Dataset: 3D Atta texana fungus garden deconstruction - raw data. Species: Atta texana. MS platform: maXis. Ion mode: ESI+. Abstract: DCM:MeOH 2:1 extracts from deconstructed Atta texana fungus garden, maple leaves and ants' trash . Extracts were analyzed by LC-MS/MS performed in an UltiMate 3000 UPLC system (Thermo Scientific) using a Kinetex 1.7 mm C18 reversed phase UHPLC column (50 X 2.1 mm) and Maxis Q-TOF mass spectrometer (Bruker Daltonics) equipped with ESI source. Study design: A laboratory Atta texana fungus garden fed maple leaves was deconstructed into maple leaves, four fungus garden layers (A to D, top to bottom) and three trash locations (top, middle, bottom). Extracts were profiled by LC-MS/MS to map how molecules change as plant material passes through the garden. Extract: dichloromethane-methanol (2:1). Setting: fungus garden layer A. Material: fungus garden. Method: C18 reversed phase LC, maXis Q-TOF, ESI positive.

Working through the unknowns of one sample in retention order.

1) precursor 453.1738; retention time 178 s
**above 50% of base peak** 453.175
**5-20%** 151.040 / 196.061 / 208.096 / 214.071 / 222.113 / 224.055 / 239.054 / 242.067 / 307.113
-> Ion formula probably C20H30NaO10+. A better scan would help confirm this.

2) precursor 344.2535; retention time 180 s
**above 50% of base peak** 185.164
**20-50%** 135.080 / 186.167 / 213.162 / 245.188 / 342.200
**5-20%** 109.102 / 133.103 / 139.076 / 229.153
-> Ion C17H34N3O4+, likely [M+H]+ of C17H33N3O4; structure open. A better scan would help confirm this. Confidence 0.70.
Chance of each structure for C17H33N3O4 [M+H]+: Val-Ile-Ile, CCC(C)C(NC(=O)C(NC(=O)C(N)C(C)C)C(C)CC)C(=O)O (0.23) | Val-Leu-Ile, CCC(C)C(NC(=O)C(CC(C)C)NC(=O)C(N)C(C)C)C(=O)O (0.09) | Val-Ile-Leu, CCC(C)C(NC(=O)C(N)C(C)C)C(=O)NC(CC(C)C)C(=O)O (0.03) | something else (0.65)
Peaks: 109.102 C8H13+ | 135.080 C9H11O+ | 139.076 C8H11O2+ | 185.164 C10H21N2O+ | 245.188 C15H23N3+•

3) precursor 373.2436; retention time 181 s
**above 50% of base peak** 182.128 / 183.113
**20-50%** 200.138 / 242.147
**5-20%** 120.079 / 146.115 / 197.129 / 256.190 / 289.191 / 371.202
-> Ion formula probably C17H33N4O5+. Another ion of the same compound would help confirm this. Confidence 0.88.
Peaks: 182.128 C9H16N3O+ | 183.113 C9H15N2O2+ | 197.129 C10H17N2O2+ | 200.138 C9H18N3O2+ | 256.190 C14H26NO3+

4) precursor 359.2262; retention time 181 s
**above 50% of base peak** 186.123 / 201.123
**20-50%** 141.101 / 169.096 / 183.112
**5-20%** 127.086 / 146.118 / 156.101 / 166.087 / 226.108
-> Low-mass fragments fit 146.118 C7H16NO2+. No formula scored well. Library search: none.

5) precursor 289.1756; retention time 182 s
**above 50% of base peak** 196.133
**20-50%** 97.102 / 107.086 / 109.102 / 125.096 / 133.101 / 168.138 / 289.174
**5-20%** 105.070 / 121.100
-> Low-mass fragments fit 168.138 C10H18NO+, 109.102 C8H13+, 105.070 C8H9+. Ranked ion formulas (unconfirmed): C13H25N2O5+ (score 0.23, explains 74%). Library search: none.

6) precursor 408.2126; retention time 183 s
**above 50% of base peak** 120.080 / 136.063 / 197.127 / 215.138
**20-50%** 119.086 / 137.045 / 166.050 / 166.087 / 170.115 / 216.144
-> Ion C20H30N3O6+, likely [M+H]+ of C20H29N3O6; structure open. Confidence 0.84.
Chance of each structure for C20H29N3O6 [M+H]+: CC(C)C(NC(=O)C(N)CCCC(=O)O)C(=O)NC(Cc1ccccc1)C(=O)O (in silico) (0.05) | Glu-Ile-Phe, CCC(C)C(NC(=O)C(N)CCC(=O)O)C(=O)NC(Cc1ccccc1)C(=O)O (0.04) | CC(CC(N)C(=O)NC(C(=O)NC(Cc1ccccc1)C(=O)O)C(C)C)C(=O)O (in silico) (0.03) | something else (0.88)
Peaks: 119.086 C9H11+ | 120.080 C8H10N+ | 136.063 C7H8N2O+• | 137.045 C4H9O5+ | 166.050 C8H8NO3+ | 166.087 C9H12NO2+ | 215.138 C10H19N2O3+

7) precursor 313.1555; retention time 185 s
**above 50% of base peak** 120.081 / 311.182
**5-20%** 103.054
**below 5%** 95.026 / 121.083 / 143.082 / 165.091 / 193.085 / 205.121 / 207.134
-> Composition C18H21N2O3+; not identified further. A better scan would help confirm this. Some main peaks are unassigned, so the spectrum may be mixed.

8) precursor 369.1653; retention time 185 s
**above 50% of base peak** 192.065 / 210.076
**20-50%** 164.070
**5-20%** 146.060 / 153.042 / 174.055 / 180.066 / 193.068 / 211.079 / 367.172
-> Ion C17H25N2O7+, likely [M+H]+ of C17H24N2O7; structure open. Confidence 0.73.
Peaks: 146.060 C9H8NO+ | 153.042 C7H7NO3+• | 164.070 C9H10NO2+ | 174.055 C10H8NO2+ | 180.066 C9H10NO3+ | 192.065 C10H10NO3+ | 210.076 C10H12NO4+

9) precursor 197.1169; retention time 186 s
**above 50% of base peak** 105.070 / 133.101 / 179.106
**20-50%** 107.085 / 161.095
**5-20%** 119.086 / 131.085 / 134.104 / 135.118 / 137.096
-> [M+H]+ of C11H16O3, probably Loliolide, CC1(C)CC(O)CC2(C)OC(=O)C=C12. Confidence 0.85.
Chance of each structure for C11H16O3 [M+H]+: Loliolide, CC1(C)CC(O)CC2(C)OC(=O)C=C12 (0.85) | something else (0.15)
Peaks: 105.070 C8H9+ (loss of C3H8O3) | 107.085 C8H11+ (loss of C3H6O3) | 119.086 C9H11+ (loss of C2H6O3) | 131.085 C10H11+ (loss of CH6O3) | 135.118 C10H15+ (loss of CH2O3) | 137.096 C9H13O+ (loss of C2H4O2) | 161.095 C11H13O+ (loss of 2 H2O) | 179.106 C11H15O2+ (loss of H2O)

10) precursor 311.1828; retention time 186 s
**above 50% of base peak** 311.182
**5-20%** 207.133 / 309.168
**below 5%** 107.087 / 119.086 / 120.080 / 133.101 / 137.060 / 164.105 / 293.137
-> Low-mass fragments fit 120.080 C8H10N+. No formula scored well. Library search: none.

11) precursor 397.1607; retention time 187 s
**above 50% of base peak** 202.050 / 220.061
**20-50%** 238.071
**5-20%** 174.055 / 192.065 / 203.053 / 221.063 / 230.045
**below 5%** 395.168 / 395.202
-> Ion formula probably C18H25N2O8+. Confidence 0.60.
Peaks: 174.055 C10H8NO2+ | 192.065 C10H10NO3+ | 202.050 C11H8NO3+ | 220.061 C11H10NO4+ | 238.071 C11H12NO5+

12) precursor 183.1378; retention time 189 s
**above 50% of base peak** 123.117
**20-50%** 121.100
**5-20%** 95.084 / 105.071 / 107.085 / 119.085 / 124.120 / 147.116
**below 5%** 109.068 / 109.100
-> Ion C11H19O2+, likely [M+H]+ of C11H18O2; structure open. A better scan would help confirm this. Confidence 0.87.
Peaks: 107.085 C8H11+ (loss of C3H8O2) | 119.085 C9H11+ (loss of C2H8O2) | 123.117 C9H15+ (loss of C2H4O2) | 147.116 C11H15+ (loss of 2 H2O)

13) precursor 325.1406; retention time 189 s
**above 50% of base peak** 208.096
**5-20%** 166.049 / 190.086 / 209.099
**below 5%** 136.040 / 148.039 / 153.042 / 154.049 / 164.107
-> Ion formula probably C15H21N2O6+. Likely class: Carboxylic acids and derivatives. Confidence 0.77.
Chance of each structure for C15H20N2O6 [M+H]+: CC(NC(=O)C(Nc1cc(C(=O)O)ccc1O)C(C)C)C(=O)O (in silico) (0.17) | something else (0.83)
Peaks: 166.049 C8H8NO3+ | 190.086 C11H12NO2+ | 208.096 C11H14NO3+

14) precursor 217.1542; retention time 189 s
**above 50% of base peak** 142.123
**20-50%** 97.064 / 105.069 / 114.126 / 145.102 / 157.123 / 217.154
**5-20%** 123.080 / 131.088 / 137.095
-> Ion formula probably C10H21N2O3+.

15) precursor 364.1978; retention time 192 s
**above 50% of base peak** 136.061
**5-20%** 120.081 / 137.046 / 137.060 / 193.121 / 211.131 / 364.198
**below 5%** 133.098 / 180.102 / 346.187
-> Low-mass fragments fit 120.081 C8H10N+. No formula scored well. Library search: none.

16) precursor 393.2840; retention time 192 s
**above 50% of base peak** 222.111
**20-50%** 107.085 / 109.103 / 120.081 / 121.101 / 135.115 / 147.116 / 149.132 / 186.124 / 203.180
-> Low-mass fragments fit 149.132 C11H17+, 120.081 C8H10N+, 107.085 C8H11+. No formula scored well. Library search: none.

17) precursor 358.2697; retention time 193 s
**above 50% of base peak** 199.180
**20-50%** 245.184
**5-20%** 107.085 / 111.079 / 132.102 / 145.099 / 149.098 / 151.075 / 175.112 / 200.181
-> Ion C18H36N3O4+, likely [M+H]+ of C18H35N3O4; structure open. Confidence 0.78.
Chance of each structure for C18H35N3O4 [M+H]+: Leu-leu-leu, CC(C)CC(N)C(=O)NC(CC(C)C)C(=O)NC(CC(C)C)C(=O)O (0.29) | Ile-Ile-Ile, CCC(C)C(N)C(=O)NC(C(=O)NC(C(=O)O)C(C)CC)C(C)CC (0.12) | Leu-Ile-Ile, CCC(C)C(NC(=O)C(NC(=O)C(N)CC(C)C)C(C)CC)C(=O)O (0.08) | Leu-Leu-Ile, CCC(C)C(NC(=O)C(CC(C)C)NC(=O)C(N)CC(C)C)C(=O)O (0.06) | Ile-Leu-Ile, CCC(C)C(N)C(=O)NC(CC(C)C)C(=O)NC(C(=O)O)C(C)CC (0.03) | something else (0.42)
Peaks: 107.085 C8H11+ | 111.079 C7H11O+ | 132.102 C6H14NO2+ | 151.075 C9H11O2+ | 175.112 C12H15O+ | 199.180 C11H23N2O+

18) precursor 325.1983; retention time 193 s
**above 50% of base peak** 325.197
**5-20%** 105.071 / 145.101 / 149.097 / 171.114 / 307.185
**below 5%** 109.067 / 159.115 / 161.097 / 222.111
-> Ion formula probably C16H30NaO5+. A better scan would help confirm this.

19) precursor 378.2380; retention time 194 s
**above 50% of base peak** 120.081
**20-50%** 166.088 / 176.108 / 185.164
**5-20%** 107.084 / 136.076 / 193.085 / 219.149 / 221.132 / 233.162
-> Ion C20H32N3O4+, likely [M+H]+ of C20H31N3O4; structure open. Confidence 0.79.
Chance of each structure for C20H31N3O4 [M+H]+: Val-Leu-Phe, CC(C)CC(NC(=O)C(N)C(C)C)C(=O)NC(Cc1ccccc1)C(=O)O (0.18) | Val-Ile-Phe, CCC(C)C(NC(=O)C(N)C(C)C)C(=O)NC(Cc1ccccc1)C(=O)O (0.10) | Ile-Val-Phe, CCC(C)C(N)C(=O)NC(C(=O)NC(Cc1ccccc1)C(=O)O)C(C)C (0.06) | Leu-Val-Phe, CC(C)CC(N)C(=O)NC(C(=O)NC(Cc1ccccc1)C(=O)O)C(C)C (0.04) | Val-Phe-Leu, CC(C)CC(NC(=O)C(Cc1ccccc1)NC(=O)C(N)C(C)C)C(=O)O (0.04) | something else (0.58)
Peaks: 120.081 C8H10N+ | 136.076 C8H10NO+ | 176.108 C11H14NO+ | 185.164 C10H21N2O+ | 193.085 C9H11N3O2+• | 219.149 C13H19N2O+ | 221.132 C17H17+

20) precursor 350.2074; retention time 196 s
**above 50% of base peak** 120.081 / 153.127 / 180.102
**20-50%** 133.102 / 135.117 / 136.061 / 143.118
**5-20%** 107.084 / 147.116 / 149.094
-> Ion formula probably C18H28N3O4+. Confidence 0.58.
Peaks: 120.081 C8H10N+ | 135.117 C10H15+ | 136.061 C4H10NO4+ | 143.118 C7H15N2O+ | 147.116 C11H15+ | 149.094 C8H11N3+• | 153.127 C10H17O+ | 180.102 C10H14NO2+

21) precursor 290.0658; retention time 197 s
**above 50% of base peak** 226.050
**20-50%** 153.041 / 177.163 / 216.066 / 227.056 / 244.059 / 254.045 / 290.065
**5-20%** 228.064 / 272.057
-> [M+H]+ of C14H11NO6; a weak lead is 3-(5-carboxy-2-hydroxyanilino)-4-hydroxybenzoic acid, O=C(O)c1ccc(O)c(Nc2cc(C(=O)O)ccc2O)c1 or something close to it. Confidence 0.50.
Chance of each structure for C14H11NO6 [M+H]+: 3-(5-carboxy-2-hydroxyanilino)-4-hydroxybenzoic acid, O=C(O)c1ccc(O)c(Nc2cc(C(=O)O)ccc2O)c1 (0.36) | something else (0.64)
Peaks: 153.041 C7H7NO3+• | 216.066 C12H10NO3+ (loss of C2H2O3) | 226.050 C13H8NO3+ (loss of CH2O2 + H2O) | 244.059 C13H10NO4+ (loss of CH2O2) | 254.045 C14H8NO4+ (loss of 2 H2O) | 290.065 C14H12NO6+ precursor

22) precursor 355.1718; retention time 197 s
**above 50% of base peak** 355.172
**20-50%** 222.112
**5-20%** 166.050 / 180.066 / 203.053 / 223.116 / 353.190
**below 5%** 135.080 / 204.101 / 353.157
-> No formula scored well. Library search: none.

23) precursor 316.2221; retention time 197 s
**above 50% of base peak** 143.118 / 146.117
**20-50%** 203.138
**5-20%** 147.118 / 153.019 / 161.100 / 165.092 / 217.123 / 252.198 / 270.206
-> Low-mass fragments fit 143.118 C7H15N2O+. No formula scored well. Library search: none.

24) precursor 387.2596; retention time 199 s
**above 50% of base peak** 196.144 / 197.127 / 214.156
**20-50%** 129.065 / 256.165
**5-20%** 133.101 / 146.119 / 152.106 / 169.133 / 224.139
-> Ion formula probably C18H35N4O5+. Confidence 0.51.
Peaks: 129.065 C5H9N2O2+ | 152.106 C9H14NO+ | 169.133 C9H17N2O+ | 196.144 C10H18N3O+ | 214.156 C10H20N3O2+ | 224.139 C11H18N3O2+ | 256.165 C12H22N3O3+

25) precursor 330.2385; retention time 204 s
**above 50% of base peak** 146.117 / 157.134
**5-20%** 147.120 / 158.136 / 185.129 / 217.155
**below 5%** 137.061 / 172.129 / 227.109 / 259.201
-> Low-mass fragments fit 157.134 C8H17N2O+. Ranked ion formulas (unconfirmed): C16H32N3O4+ (score 0.28, explains 62%). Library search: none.

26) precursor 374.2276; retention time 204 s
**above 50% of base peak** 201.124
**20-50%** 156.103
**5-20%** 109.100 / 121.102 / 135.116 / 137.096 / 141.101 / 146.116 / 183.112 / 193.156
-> Ion formula probably C17H32N3O6+. Confidence 0.55.
Peaks: 135.116 C10H15+ | 137.096 C9H13O+ | 141.101 C7H13N2O+ | 156.103 C8H14NO2+ | 183.112 C9H15N2O2+ | 201.124 C9H17N2O3+

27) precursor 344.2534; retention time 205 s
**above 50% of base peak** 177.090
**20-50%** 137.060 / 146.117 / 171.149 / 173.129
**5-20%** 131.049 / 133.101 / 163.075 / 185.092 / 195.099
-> Low-mass fragments fit 137.060 C8H9O2+. No formula scored well. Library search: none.

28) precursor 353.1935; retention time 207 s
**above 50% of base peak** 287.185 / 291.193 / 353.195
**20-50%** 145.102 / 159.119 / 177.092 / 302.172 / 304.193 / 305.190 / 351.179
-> Neutral losses: CH4S to 305.190. No formula scored well. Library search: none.

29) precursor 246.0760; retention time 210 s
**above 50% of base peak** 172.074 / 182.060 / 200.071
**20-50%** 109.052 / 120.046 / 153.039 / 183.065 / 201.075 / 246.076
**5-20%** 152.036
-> Ion formula probably C13H12NO4+.

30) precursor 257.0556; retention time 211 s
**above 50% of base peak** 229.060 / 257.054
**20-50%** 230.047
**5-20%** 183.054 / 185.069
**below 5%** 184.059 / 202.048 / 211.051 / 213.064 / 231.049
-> Ion C13H9N2O4+, likely [M+H]+ of C13H8N2O4; structure open. Confidence 0.85.
Chance of each structure for C13H8N2O4 [M+H]+: 8-amino-7-oxophenoxazine-2-carboxylic acid, Nc1cc2nc3cc(C(=O)O)ccc3oc-2cc1=O (in silico) (0.10) | 8-amino-7-oxophenoxazine-3-carboxylic acid, Nc1cc2nc3ccc(C(=O)O)cc3oc-2cc1=O (0.04) | Phenacein, O=C(O)c1cc(=O)cc2[nH]c3c(O)cccc3nc1-2 (0.03) | something else (0.83)
Peaks: 183.054 C11H7N2O+ (loss of C2H2O3) | 211.051 C12H7N2O2+ (loss of CH2O2) | 229.060 C12H9N2O3+ (loss of CO) | 257.054 C13H9N2O4+ precursor

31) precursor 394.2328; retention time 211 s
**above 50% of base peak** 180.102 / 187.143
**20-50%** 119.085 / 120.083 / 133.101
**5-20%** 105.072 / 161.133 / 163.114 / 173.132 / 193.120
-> Low-mass fragments fit 173.132 C13H17+, 161.133 C12H17+, 119.085 C9H11+. No formula scored well. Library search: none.

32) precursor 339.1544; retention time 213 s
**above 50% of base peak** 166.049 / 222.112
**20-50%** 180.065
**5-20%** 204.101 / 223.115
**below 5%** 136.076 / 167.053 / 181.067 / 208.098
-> Ion C16H23N2O6+, likely [M+H]+ of C16H22N2O6; structure open. Confidence 0.76.
Chance of each structure for C16H22N2O6 [M+H]+: CC(C)CC(Nc1cc(C(=O)O)ccc1O)C(=O)NC(C)C(=O)O (in silico) (0.15) | something else (0.85)
Peaks: 166.049 C8H8NO3+ | 180.065 C9H10NO3+ | 222.112 C12H16NO3+

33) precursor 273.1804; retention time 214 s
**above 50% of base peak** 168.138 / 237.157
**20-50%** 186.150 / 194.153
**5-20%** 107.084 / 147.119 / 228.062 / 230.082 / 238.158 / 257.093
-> Ion formula probably C13H25N2O4+.

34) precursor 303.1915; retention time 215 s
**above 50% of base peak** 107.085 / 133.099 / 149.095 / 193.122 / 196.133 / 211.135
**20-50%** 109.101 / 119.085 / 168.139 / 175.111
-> Low-mass fragments fit 168.139 C10H18NO+, 119.085 C9H11+, 109.101 C8H13+, 107.085 C8H11+. No formula scored well. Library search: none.
